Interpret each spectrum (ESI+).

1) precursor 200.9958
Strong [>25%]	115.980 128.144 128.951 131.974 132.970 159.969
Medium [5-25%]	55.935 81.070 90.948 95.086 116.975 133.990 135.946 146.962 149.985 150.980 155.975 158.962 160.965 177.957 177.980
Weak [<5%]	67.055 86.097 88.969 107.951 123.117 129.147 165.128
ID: Likely inorganic or metal-containing ion. Elutes at 4.3 min.

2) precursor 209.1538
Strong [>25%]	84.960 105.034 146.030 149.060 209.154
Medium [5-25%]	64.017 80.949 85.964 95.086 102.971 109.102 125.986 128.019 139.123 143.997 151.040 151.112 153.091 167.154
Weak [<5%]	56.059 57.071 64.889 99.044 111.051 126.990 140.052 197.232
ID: Ion formula probably C13H21O2+. A better scan would help confirm this. Some main peaks are unassigned, so the spectrum may be mixed. Elutes at 4.3 min.

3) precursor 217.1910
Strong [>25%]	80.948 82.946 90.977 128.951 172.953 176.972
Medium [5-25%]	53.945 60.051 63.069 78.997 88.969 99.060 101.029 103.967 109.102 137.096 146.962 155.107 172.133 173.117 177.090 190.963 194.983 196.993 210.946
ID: Ion formula probably C11H25N2O2+. Another ion of the same compound would help confirm this. Some main peaks are unassigned, so the spectrum may be mixed. Elutes at 4.3 min.

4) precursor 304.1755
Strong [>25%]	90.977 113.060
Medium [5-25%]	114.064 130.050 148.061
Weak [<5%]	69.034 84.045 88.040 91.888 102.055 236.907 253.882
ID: [M+NH4]+ of C14H22O6; best candidate, uncertain: C=C(C)C(=O)OCCOCCOCCOC(=O)C(=C)C. Elutes at 4.3 min.
Peak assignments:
- 113.060 C6H9O2+
Structure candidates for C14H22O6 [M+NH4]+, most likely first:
- 68% C=C(C)C(=O)OCCOCCOCCOC(=O)C(=C)C
- 4% CC=CC(=O)OCCOCCOCCOC(=O)C=CC
- 3% C=C(C)C(=O)OC(C)OCCOC(C)OC(=O)C(=C)C
- 3% C=C(C)C(=O)OC(C)OC(C)OC(C)OC(=O)C(=C)C
- 22% something else

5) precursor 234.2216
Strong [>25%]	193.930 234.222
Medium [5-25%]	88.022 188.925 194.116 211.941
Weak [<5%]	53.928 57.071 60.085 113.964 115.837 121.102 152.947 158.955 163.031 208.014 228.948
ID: Ion formula probably C16H28N+. A better scan would help confirm this. Elutes at 4.3 min.

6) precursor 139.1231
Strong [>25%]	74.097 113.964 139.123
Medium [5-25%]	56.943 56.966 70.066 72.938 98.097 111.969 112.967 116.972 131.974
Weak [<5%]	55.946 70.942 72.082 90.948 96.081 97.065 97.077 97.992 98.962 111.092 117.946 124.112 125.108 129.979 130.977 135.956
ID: Ion formula probably C8H15N2+. The call may need more than this one scan. Elutes at 4.4 min.

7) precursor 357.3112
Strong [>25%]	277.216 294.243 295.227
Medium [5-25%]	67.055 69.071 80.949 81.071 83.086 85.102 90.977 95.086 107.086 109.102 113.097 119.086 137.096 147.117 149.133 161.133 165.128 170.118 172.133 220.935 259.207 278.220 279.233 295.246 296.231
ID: Ion formula probably C20H41N2O3+. Another ion of the same compound would help confirm this. Some main peaks are unassigned, so the spectrum may be mixed. Elutes at 4.4 min.

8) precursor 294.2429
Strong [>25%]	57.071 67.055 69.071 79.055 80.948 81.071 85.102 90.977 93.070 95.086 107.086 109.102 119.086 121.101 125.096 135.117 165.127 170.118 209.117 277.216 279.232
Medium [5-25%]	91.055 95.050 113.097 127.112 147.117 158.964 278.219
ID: A weak lead: FA 18:3;O amide, C18H31NO2, [M+H]+. Elutes at 4.4 min.
Peak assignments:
- 57.071 C4H9+
- 67.055 C5H7+
- 69.071 C5H9+
- 79.055 C6H7+
- 81.071 C6H9+
- 85.102 C6H13+
- 91.055 C7H7+
- 93.070 C7H9+
- 95.050 C6H7O+
- 95.086 C7H11+
- 107.086 C8H11+
- 109.102 C8H13+
- 113.097 C7H13O+
- 119.086 C9H11+
- 121.101 C9H13+
- 125.096 C8H13O+
- 127.112 C8H15O+
- 135.117 C10H15+
- 147.117 C11H15+
- 165.127 C11H17O+
- 170.118 C9H16NO2+
- 277.216 C18H29O2+ (loss of NH3)

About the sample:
Organism: Homo sapiens
Acquired on: Q Exactive
Study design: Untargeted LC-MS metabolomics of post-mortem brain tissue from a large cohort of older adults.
Material: brain tissue
Dataset: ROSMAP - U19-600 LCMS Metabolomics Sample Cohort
